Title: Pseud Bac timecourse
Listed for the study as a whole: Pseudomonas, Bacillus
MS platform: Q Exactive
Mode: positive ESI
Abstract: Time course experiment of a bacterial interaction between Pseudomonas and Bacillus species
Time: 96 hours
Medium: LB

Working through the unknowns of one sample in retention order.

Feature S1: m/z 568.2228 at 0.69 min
568.2225:999[C22H35N5NaO11+ (precursor)] 453.1956:304[C18H30N4NaO8+] 324.1527:231 439.1800:207[C17H28N4NaO8+] 354.1276:95[C13H21N3NaO7+] 225.0852:55[C8H14N2NaO4+] 128.0318:49[C3H7NNaO3+] 421.1699:48 219.1106:44[C10H16N2NaO2+] 306.1417:39 110.0712:38[C5H8N3+] 352.1485:33[C14H23N3NaO6+] 378.1653:32 507.2104:32 278.1469:25 247.1051:25[C11H16N2NaO3+] 207.0738:24[C8H12N2NaO3+] 237.1215:24[C10H18N2NaO3+]
ID: C22H35N5NaO11+; most likely C22H35N5O11 as [M+Na]+. No structure assigned.
Candidates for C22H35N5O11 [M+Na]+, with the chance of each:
- CC(C)C(NC(=O)C(N)CC(=O)O)C(=O)N1CCCC1C(=O)NC(CO)C(=O)NC(CCC(=O)O)C(=O)O (in silico) 0.12
- none of these 0.88

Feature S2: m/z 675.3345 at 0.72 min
675.3316:999[C27H47N8O12+ (precursor)] 241.1292:323 112.0869:173[C5H10N3+] 269.1245:88[C11H17N4O4+] 140.0821:69[C6H10N3O+] 658.3047:69[C27H44N7O12+ (loss of NH3)] 86.0968:40[C5H12N+] 227.1027:32[C10H15N2O4+] 546.2861:30 259.0922:30[C10H15N2O6+] 286.1520:28[C11H20N5O4+] 102.0554:26[C4H8NO2+] 226.1174:24 84.0446:22[C4H6NO+] 371.2379:21 635.0980:19 415.5067:17
ID: Tentative composition C27H47N8O12+.

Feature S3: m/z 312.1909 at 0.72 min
215.1393:999[C10H19N2O3+ (loss of C5H7NO)] 312.1907:599[C15H26N3O4+ (precursor)] 284.0916:373 302.1020:219 126.0551:85[C6H8NO2+] 180.0880:83 98.0601:76[C5H8NO+] 195.1129:56[C10H15N2O2+] 213.1242:31 241.1154:31 266.0795:29 110.0712:29 169.1338:24 156.0771:23
ID: [M+H]+ of C15H25N3O4; probably Pro-Pro-Val, CC(C)C(NC(=O)C1CCCN1C(=O)C1CCCN1)C(=O)O or a near isomer. Class: Polypeptides.
Candidates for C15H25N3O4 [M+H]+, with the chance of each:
- Pro-Pro-Val, CC(C)C(NC(=O)C1CCCN1C(=O)C1CCCN1)C(=O)O 0.70
- none of these 0.30

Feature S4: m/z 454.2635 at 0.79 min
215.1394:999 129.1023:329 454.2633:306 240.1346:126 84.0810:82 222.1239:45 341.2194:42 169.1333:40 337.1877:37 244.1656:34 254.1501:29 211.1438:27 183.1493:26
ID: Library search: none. Ranked ion formulas (unconfirmed): C19H37N5NaO6+ (score 0.09, explains 100%). Fragments with one fitting formula: 129.1023 C6H13N2O+, 84.0810 C5H10N+.

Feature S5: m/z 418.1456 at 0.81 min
102.0550:999[C4H8NO2+] 84.0446:535[C4H6NO+] 148.0605:507[C5H10NO4+] 130.0500:411[C5H8NO3+] 241.0820:97[C10H13N2O5+] 114.0551:74[C5H8NO2+] 259.0926:70[C10H15N2O6+] 271.0933:52[C11H15N2O6+] 86.0966:44[C5H12N+] 243.0978:29 142.0501:25
ID: C16H24N3O10+; most likely C16H23N3O10 as [M+H]+. No structure assigned.

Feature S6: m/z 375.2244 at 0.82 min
120.0656:999[C4H10NO3+] 86.0966:434[C5H12N+] 183.1130:323[C9H15N2O2+] 102.0550:302[C4H8NO2+] 312.1548:208[C14H22N3O5+ (loss of C2H9NO)] 84.0446:206[C4H6NO+] 216.0982:204[C8H14N3O4+] 129.0657:200[C5H9N2O2+] 244.0928:172[C9H14N3O5+] 199.0721:143[C8H11N2O4+] 226.0824:121 87.0558:98[C3H7N2O+] 240.0987:94 341.1363:85 211.1084:84[C10H15N2O3+] 101.0716:81[C4H9N2O+] 229.1193:76[C10H17N2O4+] 228.1349:69[C10H18N3O3+]
ID: Tentative composition C16H31N4O6+. Another ion of the same compound would help confirm this.

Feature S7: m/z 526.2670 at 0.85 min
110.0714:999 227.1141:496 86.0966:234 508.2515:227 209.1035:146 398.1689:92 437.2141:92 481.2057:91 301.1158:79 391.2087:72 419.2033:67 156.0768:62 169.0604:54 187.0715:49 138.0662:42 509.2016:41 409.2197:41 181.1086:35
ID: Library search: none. No formula scored well. Fragments with one fitting formula: 169.0604 C7H9N2O3+, 156.0768 C6H10N3O2+, 110.0714 C5H8N3+, 86.0966 C5H12N+. Possible markers: 110.0714 (histidine immonium), 86.0966 (leucine or isoleucine immonium).

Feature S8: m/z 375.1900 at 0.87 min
216.0981:999[C8H14N3O4+] 102.0550:862[C4H8NO2+] 244.0929:856[C9H14N3O5+] 86.0966:639[C5H12N+] 226.0824:635[C9H12N3O4+] 199.0714:464[C8H11N2O4+] 87.0554:431[C3H7N2O+] 84.0445:363[C4H6NO+] 277.1183:352[C14H17N2O4+ (loss of CH10N2O3)] 181.0607:294[C8H9N2O3+] 120.0655:287[C4H10NO3+] 185.0558:281[C7H9N2O4+] 171.0766:250[C7H11N2O3+] 157.0606:247[C6H9N2O3+] 243.1334:211[C11H19N2O4+] 271.1290:201[C12H19N2O5+] 132.1020:188[C6H14NO2+] 197.1283:182[C10H17N2O2+]
ID: Tentatively Asn-Glu-Ile, CCC(C)C(NC(=O)C(CCC(=O)O)NC(=O)C(N)CC(N)=O)C(=O)O or a related isomer (C15H26N4O7, [M+H]+).
Candidates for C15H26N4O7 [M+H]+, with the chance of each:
- Asn-Glu-Ile, CCC(C)C(NC(=O)C(CCC(=O)O)NC(=O)C(N)CC(N)=O)C(=O)O 0.34
- Asn-Glu-Leu, CC(C)CC(NC(=O)C(CCC(=O)O)NC(=O)C(N)CC(N)=O)C(=O)O 0.03
- none of these 0.63

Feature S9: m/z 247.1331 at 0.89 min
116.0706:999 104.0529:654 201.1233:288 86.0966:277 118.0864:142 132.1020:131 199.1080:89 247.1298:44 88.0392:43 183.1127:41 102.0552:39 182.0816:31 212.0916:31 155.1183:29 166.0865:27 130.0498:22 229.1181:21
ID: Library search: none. No formula scored well. Fragments with one fitting formula: 86.0966 C5H12N+. Possible markers: 86.0966 (leucine or isoleucine immonium).

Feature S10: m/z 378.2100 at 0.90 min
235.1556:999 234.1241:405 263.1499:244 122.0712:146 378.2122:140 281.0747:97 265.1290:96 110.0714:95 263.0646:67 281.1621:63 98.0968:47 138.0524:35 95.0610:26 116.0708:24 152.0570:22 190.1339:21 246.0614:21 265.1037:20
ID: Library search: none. No formula scored well. Fragments with one fitting formula: 122.0712 C6H8N3+, 110.0714 C5H8N3+.

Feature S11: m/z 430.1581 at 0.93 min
430.1585:999[C19H25N3NaO7+ (precursor)] 283.1051:231[C14H16N2NaO3+] 301.1155:176[C14H18N2NaO4+] 170.0424:114[C5H9NNaO4+] 204.0633:106[C9H11NNaO3+] 152.0318:95[C5H7NNaO3+] 267.0946:54[C10H16N2NaO5+] 323.1084:53[C12H18N3NaO6+•] 412.1475:38[C19H23N3NaO6+ (loss of H2O)] 136.0756:30[C8H10NO+] 138.0527:29[C5H9NNaO2+] 394.1378:19 384.1552:15 148.0608:13[C5H10NO4+] 176.0559:12[C6H10NO5+] 86.0965:11[C5H12N+] 255.1102:10[C13H16N2NaO2+] 233.1281:9[C13H17N2O2+]
ID: [M+Na]+ of C19H25N3O7; probably Tyr-Pro-Glu, NC(Cc1ccc(O)cc1)C(=O)N1CCCC1C(=O)NC(CCC(=O)O)C(=O)O or a near isomer.
Candidates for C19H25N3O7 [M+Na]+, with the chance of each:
- Tyr-Pro-Glu, NC(Cc1ccc(O)cc1)C(=O)N1CCCC1C(=O)NC(CCC(=O)O)C(=O)O 0.74
- none of these 0.26

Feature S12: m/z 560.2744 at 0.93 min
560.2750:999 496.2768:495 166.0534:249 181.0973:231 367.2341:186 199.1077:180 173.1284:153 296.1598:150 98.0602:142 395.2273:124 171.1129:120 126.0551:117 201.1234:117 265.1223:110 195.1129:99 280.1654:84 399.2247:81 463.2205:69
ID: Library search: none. No formula scored well. Fragments with one fitting formula: 173.1284 C8H17N2O2+, 171.1129 C8H15N2O2+, 126.0551 C6H8NO2+, 98.0602 C5H8NO+.

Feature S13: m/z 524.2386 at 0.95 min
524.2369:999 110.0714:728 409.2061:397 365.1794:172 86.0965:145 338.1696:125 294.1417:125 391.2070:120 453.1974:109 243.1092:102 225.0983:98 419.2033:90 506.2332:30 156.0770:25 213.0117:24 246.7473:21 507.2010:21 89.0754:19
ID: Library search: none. No formula scored well. Fragments with one fitting formula: 110.0714 C5H8N3+, 86.0965 C5H12N+. Possible markers: 110.0714 (histidine immonium), 86.0965 (leucine or isoleucine immonium).

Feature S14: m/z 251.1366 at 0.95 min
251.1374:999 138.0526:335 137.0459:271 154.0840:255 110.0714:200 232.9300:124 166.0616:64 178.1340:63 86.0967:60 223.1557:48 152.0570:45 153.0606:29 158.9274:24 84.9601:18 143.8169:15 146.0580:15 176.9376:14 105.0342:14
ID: Ion formula C11H20N2NaO3+; adduct and structure open. Another ion of the same compound would help confirm this.

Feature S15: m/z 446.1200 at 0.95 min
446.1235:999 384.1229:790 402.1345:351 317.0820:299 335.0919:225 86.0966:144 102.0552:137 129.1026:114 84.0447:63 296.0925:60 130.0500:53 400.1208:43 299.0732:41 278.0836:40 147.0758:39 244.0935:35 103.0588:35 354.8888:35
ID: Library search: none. No formula scored well. Fragments with one fitting formula: 130.0500 C5H8NO3+, 129.1026 C6H13N2O+, 102.0552 C4H8NO2+, 86.0966 C5H12N+, 84.0447 C4H6NO+. Possible markers: 86.0966 (leucine or isoleucine immonium).

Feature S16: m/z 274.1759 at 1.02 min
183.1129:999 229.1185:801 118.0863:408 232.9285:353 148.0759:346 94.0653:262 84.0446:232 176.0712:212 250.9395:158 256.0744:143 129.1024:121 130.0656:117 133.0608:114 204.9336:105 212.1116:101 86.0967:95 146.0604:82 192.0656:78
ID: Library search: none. Ranked ion formulas (unconfirmed): C12H24N3O4+ (score 0.22, explains 70%). Losses from the precursor: C2H7N to 229.1185, C3H9NO2 to 183.1129. Fragments with one fitting formula: 129.1024 C6H13N2O+, 118.0863 C5H12NO2+, 94.0653 C6H8N+, 86.0967 C5H12N+, 84.0446 C4H6NO+. Possible markers: 84.0446 (glutamate or glutamine fragment).

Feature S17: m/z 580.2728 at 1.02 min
580.2713:999[C23H39N7NaO9+ (precursor)] 352.1849:440 491.2594:359 563.2440:263[C23H36N6NaO9+ (loss of NH3)] 466.2277:236 420.2221:217 338.1690:114 448.2148:78 421.2067:75 142.0478:72 233.1265:49[C11H18N2NaO2+] 251.1366:41[C11H20N2NaO3+] 465.2458:36[C21H33N6O6+] 290.1840:35[C14H25N3NaO2+] 461.2499:34 390.2119:33 404.2285:32 337.1856:30
ID: C23H39N7NaO9+; most likely C23H39N7O9 as [M+Na]+. No structure assigned.

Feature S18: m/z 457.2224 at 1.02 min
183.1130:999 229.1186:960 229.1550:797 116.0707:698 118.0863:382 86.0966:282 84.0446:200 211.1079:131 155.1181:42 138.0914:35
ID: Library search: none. No formula scored well. Fragments with one fitting formula: 118.0863 C5H12NO2+, 116.0707 C5H10NO2+, 86.0966 C5H12N+, 84.0446 C4H6NO+. Possible markers: 86.0966 (leucine or isoleucine immonium), 84.0446 (glutamate or glutamine fragment).

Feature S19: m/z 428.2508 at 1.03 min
200.1031:999[C8H14N3O3+] 183.1494:996[C10H19N2O+] 201.0871:748[C8H13N2O4+] 218.1139:639[C8H16N3O4+] 86.0966:315[C5H12N+] 211.1443:313[C11H19N2O2+] 339.2032:304[C16H27N4O4+ (loss of C3H7NO2)] 428.2508:290[C19H34N5O6+ (precursor)] 101.0711:255[C4H9N2O+] 84.0446:175[C4H6NO+] 90.0551:167[C3H8NO2+] 242.1500:113[C11H20N3O3+] 155.0817:76[C7H11N2O2+] 83.0606:73[C4H7N2+] 331.1976:58[C14H27N4O5+ (loss of C5H7NO)] 131.1181:50[C6H15N2O+] 183.0767:34 341.1829:28
ID: Tentatively CC(C)CC(NC(=O)C1CCCN1)C(=O)NC(CCC(N)=O)C(=O)NC(C)C(=O)O or a related isomer (C19H33N5O6, [M+H]+). Class: Polypeptides.
Candidates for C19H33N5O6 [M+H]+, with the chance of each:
- CC(C)CC(NC(=O)C1CCCN1)C(=O)NC(CCC(N)=O)C(=O)NC(C)C(=O)O 0.32
- CCC(C)C(NC(=O)C1CCCN1)C(=O)NC(CCC(N)=O)C(=O)NC(C)C(=O)O 0.25
- none of these 0.43

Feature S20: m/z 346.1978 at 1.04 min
118.0863:999[C5H12NO2+] 183.1130:996[C9H15N2O2+] 201.1235:898[C9H17N2O3+] 152.0569:255 229.1183:209[C10H17N2O4+] 211.1079:207[C10H15N2O3+] 84.0445:137[C4H6NO+] 102.0550:134[C4H8NO2+] 138.0916:114[C8H12NO+] 156.1023:108[C8H14NO2+] 86.0966:98[C5H12N+] 155.1183:50[C8H15N2O+] 217.1551:41[C10H21N2O3+] 328.1859:26
ID: Tentatively Glu-Val-Val, CC(C)C(NC(=O)C(NC(=O)C(N)CCC(=O)O)C(C)C)C(=O)O or a related isomer (C15H27N3O6, [M+H]+).
Candidates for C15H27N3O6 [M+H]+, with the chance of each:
- Glu-Val-Val, CC(C)C(NC(=O)C(NC(=O)C(N)CCC(=O)O)C(C)C)C(=O)O 0.59
- none of these 0.41

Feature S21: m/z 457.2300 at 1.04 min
116.0707:999[C5H10NO2+] 229.1550:964[C11H21N2O3+] 86.0966:360[C5H12N+] 183.1130:148[C9H15N2O2+] 229.1213:123[C13H15N3O+•] 118.0864:48[C5H12NO2+] 84.0446:26
ID: Tentative composition C20H33N4O8+.
Candidates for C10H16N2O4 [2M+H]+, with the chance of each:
- Pyroglutamylvaline, CC(C)C(NC(=O)C1CCC(=O)N1)C(=O)O 0.30
- none of these 0.70

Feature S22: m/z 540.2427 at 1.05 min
86.0966:999[C5H12N+] 216.0983:791[C8H14N3O4+] 199.0716:668[C8H11N2O4+] 442.2664:544[C20H36N5O6+ (loss of H3PO4)] 329.1821:454 244.0930:346[C9H14N3O5+] 170.0451:281[C7H8NO4+] 199.1806:251[C11H23N2O+] 227.0668:209[C9H11N2O5+] 540.2364:155 314.0744:154[C8H17N3O8P+] 130.0500:117[C5H8NO3+] 227.1758:95[C12H23N2O2+] 394.1741:64[C15H29N3O7P+] 171.0766:59[C7H11N2O3+] 357.1772:59 181.0607:57[C8H9N2O3+] 296.1975:54
ID: C20H39N5O10P+; most likely C20H38N5O10P as [M+H]+. No structure assigned.

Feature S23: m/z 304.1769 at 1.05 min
304.1768:999[C15H22N5O2+ (precursor)] 245.1288:911[C14H17N2O2+ (loss of CH5N3)] 217.1341:276[C13H17N2O+ (loss of C2H5N3O)] 287.1503:173[C15H19N4O2+ (loss of NH3)] 98.0602:87[C5H8NO+] 120.0810:72[C8H10N+] 244.1448:58[C14H18N3O+ (loss of CH4N2O)] 200.1075:48[C13H14NO+] 175.0866:30 86.0967:26 172.1119:24 91.0544:24 216.1495:23 187.1439:18
ID: [M+H]+ of C15H21N5O2; probably N=C(N)NCCCC1NC(=O)C(Cc2ccccc2)NC1=O or a near isomer. Class: Carboxylic acids and derivatives.
Candidates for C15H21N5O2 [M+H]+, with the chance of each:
- N=C(N)NCCCC1NC(=O)C(Cc2ccccc2)NC1=O 0.75
- none of these 0.25

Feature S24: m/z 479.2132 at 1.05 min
251.1369:999[C11H20N2NaO3+] 251.1006:294[C10H16N2NaO4+] 138.0527:134[C5H9NNaO2+] 154.0841:128[C6H13NNaO2+]
ID: Tentative composition C20H32N4NaO8+.

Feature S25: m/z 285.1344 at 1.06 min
285.1346:999[C15H17N4O2+ (precursor)] 110.0714:498[C5H8N3+] 212.1185:234[C13H14N3+ (loss of C2H3NO2)] 257.1398:140[C14H17N4O+ (loss of CO)] 166.0613:138[C7H8N3O2+] 120.0809:126[C8H10N+] 268.1079:90[C15H14N3O2+ (loss of NH3)] 83.0606:33[C4H7N2+] 240.1133:27[C14H14N3O+ (loss of CH3NO)] 82.0526:24 138.0664:20 130.0654:14 224.1187:11 188.0704:10 267.1222:10 95.0604:10
ID: [M+H]+ of C15H16N4O2; probably CYCLO(-HIS-PHE), O=C1NC(Cc2cnc[nH]2)C(=O)NC1Cc1ccccc1 or a near isomer.
Candidates, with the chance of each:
- CYCLO(-HIS-PHE), O=C1NC(Cc2cnc[nH]2)C(=O)NC1Cc1ccccc1 as [M+H]+ 0.71
- Phe-his, NC(Cc1ccccc1)C(=O)NC(Cc1cnc[nH]1)C(=O)O as [M+H-H2O]+ 0.09
- none of these 0.20
